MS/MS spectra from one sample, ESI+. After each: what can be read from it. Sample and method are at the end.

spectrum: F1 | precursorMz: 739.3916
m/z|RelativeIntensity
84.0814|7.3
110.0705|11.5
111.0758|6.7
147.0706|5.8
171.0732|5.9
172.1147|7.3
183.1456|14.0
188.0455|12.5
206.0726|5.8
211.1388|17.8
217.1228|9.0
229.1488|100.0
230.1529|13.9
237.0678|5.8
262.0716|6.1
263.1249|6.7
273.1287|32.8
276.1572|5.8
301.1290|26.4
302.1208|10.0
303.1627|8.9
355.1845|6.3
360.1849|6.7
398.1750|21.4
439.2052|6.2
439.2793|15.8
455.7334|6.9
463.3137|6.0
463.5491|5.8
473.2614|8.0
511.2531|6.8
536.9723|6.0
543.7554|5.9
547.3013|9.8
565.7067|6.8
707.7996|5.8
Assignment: Fragments with one fitting formula: 84.0814 C5H10N+. Formula: undetermined. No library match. Observed at 5.4 min.

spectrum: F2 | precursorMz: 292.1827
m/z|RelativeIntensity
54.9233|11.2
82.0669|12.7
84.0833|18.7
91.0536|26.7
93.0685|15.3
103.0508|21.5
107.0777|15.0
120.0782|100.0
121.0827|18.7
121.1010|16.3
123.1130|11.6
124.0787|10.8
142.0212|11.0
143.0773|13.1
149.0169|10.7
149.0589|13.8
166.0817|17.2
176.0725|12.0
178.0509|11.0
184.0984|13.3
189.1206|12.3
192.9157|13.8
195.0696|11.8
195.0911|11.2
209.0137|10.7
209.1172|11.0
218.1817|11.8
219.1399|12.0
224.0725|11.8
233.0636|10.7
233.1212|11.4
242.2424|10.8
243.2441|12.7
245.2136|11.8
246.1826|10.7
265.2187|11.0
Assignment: Precursor loses C2H2O3 to 218.1817. Fragments with one fitting formula: 82.0669 C5H8N+. Formula: undetermined. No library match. Observed at 5.7 min.

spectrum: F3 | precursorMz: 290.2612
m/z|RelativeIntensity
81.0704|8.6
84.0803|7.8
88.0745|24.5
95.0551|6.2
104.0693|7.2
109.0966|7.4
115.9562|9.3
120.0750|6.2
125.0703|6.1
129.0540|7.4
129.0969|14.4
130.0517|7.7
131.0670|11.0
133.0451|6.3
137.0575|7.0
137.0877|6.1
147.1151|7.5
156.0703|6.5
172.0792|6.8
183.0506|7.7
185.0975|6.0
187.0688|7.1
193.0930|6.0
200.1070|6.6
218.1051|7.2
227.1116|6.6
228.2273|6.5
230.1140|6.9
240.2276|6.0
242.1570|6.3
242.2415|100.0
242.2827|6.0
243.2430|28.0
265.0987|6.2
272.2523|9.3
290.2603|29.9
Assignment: Fragments with one fitting formula: 88.0745 C4H10NO+, 84.0803 C5H10N+, 81.0704 C6H9+. Formula: undetermined. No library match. Observed at 5.4 min.

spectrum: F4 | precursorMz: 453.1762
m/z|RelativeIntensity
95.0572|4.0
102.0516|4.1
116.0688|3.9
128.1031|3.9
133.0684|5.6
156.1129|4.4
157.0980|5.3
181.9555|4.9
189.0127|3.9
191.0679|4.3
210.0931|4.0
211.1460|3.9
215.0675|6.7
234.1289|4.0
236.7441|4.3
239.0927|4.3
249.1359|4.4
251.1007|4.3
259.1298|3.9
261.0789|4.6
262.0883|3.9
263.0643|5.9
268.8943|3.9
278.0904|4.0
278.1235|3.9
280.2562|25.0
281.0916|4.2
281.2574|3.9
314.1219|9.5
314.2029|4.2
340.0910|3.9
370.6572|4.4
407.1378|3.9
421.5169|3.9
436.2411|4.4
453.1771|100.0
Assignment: Precursor loses C2H6O to 407.1378. Best ion formula, uncertain: C20H30NaO10+. A better scan would help confirm this. Observed at 5.8 min.

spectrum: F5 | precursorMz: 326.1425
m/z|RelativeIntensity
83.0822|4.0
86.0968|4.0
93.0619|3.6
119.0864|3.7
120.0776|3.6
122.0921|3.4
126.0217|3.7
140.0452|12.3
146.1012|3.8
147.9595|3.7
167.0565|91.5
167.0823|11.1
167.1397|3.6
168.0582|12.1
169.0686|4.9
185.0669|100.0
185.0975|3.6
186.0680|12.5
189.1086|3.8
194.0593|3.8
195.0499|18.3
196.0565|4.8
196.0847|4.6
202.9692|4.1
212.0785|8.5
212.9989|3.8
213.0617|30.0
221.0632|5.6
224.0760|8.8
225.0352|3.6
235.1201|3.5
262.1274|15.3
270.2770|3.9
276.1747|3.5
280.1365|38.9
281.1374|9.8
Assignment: Precursor loses CH2O2 to 280.1365, CH2O2 + H2O to 262.1274. Formula: undetermined. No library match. Observed at 6.0 min.

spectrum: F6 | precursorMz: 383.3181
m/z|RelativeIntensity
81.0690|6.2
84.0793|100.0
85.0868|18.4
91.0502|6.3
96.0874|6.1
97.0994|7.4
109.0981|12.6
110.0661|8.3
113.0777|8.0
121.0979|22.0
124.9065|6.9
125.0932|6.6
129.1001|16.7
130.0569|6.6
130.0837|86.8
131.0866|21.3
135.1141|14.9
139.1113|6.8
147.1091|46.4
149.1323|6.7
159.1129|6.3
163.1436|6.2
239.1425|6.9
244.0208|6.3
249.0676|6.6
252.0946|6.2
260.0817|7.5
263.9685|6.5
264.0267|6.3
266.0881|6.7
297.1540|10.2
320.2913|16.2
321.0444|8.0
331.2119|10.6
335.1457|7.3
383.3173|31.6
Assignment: Fragments with one fitting formula: 97.0994 C7H13+, 84.0793 C5H10N+. Possible markers: 84.0793 (lysine or pipecolate immonium). Formula: undetermined. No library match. Observed at 6.0 min.

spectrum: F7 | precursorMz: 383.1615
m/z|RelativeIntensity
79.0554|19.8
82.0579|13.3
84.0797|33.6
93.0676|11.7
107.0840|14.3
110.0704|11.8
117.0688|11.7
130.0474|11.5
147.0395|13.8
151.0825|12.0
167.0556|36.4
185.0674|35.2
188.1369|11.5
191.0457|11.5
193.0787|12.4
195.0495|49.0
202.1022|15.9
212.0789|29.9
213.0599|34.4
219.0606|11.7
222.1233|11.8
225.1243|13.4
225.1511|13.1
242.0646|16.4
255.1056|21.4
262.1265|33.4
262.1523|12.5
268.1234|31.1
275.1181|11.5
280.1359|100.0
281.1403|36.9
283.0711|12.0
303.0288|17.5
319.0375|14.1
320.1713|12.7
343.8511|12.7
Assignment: Fragments with one fitting formula: 84.0797 C5H10N+, 79.0554 C6H7+. Possible markers: 84.0797 (lysine or pipecolate immonium). Formula: undetermined. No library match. Observed at 5.4 min.

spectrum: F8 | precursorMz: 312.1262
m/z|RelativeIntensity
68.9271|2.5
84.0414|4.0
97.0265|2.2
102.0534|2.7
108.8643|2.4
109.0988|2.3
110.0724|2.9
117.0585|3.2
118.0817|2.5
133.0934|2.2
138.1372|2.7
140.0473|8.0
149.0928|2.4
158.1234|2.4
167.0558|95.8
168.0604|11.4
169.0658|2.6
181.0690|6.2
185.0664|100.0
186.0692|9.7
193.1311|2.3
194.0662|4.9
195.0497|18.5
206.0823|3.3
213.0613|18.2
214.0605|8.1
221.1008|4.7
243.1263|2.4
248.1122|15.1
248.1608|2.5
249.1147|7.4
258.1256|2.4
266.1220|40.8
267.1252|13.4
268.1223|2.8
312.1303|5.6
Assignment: Precursor loses CH2O2 to 266.1220, CH2O2 + H2O to 248.1122. Formula: undetermined. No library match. Observed at 5.7 min.

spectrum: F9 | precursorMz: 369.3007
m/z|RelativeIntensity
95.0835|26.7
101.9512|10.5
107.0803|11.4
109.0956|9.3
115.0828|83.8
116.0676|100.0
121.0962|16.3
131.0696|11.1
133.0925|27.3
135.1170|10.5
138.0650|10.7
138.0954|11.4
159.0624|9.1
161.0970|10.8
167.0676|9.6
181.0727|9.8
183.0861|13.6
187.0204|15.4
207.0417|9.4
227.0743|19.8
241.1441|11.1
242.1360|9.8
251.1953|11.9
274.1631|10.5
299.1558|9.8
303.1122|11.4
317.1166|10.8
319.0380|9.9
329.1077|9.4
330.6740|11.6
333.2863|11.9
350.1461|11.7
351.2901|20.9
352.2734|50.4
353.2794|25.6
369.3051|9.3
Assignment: Precursor loses NH3 to 352.2734, H2O to 351.2901. Formula: undetermined. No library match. Observed at 5.8 min.

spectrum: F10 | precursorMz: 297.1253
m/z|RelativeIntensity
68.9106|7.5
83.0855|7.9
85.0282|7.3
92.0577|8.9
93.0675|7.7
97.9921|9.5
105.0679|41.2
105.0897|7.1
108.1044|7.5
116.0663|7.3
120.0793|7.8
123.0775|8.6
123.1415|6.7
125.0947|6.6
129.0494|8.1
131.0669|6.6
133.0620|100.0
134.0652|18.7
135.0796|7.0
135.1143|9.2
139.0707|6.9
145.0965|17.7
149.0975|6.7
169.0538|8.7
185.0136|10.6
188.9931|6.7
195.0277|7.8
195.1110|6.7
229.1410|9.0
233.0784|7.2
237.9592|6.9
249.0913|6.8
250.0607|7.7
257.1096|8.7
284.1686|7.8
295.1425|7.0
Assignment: Fragments with one fitting formula: 105.0897 C5H13O2+, 83.0855 C6H11+. Formula: undetermined. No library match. Observed at 5.6 min.

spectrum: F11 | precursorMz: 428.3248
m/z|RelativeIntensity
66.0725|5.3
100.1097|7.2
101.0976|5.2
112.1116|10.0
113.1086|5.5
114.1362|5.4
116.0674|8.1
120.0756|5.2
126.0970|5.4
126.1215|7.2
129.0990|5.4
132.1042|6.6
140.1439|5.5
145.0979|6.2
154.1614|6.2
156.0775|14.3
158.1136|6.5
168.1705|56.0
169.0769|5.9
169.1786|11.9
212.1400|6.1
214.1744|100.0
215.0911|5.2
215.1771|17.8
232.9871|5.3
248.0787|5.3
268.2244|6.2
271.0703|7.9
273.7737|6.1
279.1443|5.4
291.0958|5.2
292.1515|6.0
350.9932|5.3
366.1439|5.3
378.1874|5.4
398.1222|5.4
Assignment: Fragments with one fitting formula: 140.1439 C9H18N+, 113.1086 C6H13N2+, 112.1116 C7H14N+. Formula: undetermined. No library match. Observed at 5.3 min.

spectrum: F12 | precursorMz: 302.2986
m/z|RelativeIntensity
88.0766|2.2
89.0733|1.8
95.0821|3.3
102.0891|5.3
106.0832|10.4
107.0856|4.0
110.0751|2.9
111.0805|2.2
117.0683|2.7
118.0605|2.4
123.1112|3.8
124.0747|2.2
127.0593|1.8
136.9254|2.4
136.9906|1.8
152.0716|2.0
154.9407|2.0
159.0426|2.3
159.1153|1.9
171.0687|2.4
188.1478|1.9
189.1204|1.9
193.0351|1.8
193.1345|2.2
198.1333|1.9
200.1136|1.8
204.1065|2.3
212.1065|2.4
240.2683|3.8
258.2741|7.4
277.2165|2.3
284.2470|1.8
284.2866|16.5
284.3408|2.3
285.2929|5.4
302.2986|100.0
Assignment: Precursor loses H2O to 284.2866. Fragments with one fitting formula: 88.0766 C4H10NO+. Formula: undetermined. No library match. Observed at 6.0 min.

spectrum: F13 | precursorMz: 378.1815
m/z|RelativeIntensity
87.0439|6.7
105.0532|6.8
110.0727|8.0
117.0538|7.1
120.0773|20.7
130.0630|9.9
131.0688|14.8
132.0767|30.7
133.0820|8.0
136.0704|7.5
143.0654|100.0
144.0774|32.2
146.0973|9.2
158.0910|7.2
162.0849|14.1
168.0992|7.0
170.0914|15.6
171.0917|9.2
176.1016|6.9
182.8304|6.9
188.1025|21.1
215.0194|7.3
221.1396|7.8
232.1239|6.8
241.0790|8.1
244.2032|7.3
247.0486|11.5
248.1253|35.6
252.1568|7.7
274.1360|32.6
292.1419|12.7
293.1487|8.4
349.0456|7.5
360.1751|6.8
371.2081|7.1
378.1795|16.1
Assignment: Fragments with one fitting formula: 117.0538 C5H9O3+, 105.0532 C4H9O3+, 87.0439 C4H7O2+. Formula: undetermined. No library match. Observed at 5.7 min.

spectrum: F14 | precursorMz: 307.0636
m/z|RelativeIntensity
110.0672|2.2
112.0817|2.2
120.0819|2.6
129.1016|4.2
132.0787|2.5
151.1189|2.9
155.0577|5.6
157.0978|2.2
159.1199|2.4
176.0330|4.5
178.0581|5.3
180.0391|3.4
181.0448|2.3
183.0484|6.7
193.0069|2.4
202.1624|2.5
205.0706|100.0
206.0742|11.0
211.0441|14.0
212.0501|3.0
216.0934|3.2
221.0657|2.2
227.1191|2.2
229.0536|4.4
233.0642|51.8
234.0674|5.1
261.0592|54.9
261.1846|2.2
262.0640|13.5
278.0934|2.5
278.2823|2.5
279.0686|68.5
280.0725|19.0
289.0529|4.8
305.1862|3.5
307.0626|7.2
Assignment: Precursor loses CO to 279.0686, CH2O2 to 261.0592, C2H2O3 to 233.0642. Formula: undetermined. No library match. Observed at 5.2 min.

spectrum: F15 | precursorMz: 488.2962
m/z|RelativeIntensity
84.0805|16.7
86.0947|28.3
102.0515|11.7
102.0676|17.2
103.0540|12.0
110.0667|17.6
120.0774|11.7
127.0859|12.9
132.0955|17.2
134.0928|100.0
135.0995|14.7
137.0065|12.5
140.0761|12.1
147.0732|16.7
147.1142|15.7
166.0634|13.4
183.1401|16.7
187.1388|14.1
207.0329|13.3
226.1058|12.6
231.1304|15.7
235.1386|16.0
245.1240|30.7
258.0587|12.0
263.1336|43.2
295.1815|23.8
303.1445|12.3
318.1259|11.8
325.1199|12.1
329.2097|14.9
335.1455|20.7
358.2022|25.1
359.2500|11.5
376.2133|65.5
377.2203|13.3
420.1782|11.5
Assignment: Precursor loses C5H7NO3 to 359.2500. Fragments with one fitting formula: 86.0947 C5H12N+, 84.0805 C5H10N+. Possible markers: 86.0947 (leucine or isoleucine immonium), 84.0805 (lysine or pipecolate immonium). Formula: undetermined. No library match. Observed at 5.2 min.

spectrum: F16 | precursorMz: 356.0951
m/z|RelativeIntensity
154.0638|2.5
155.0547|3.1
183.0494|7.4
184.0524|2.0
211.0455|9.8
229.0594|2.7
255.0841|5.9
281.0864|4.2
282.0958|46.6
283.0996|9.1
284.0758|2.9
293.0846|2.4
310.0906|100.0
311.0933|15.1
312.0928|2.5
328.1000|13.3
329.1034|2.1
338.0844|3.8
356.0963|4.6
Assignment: Precursor loses CO to 328.1000, CH2O2 to 310.0906, C2H2O3 to 282.0958. Formula: undetermined. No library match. Observed at 5.9 min.

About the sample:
Source given for the study: environmental samples
Instrument: maXis
Preparation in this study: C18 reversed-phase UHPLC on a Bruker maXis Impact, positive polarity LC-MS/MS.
Run details: setting: cave; material: bacterial isolate
Project: Cave Bacteria Metabolic Profiling
Keywords: Cave Bacteria
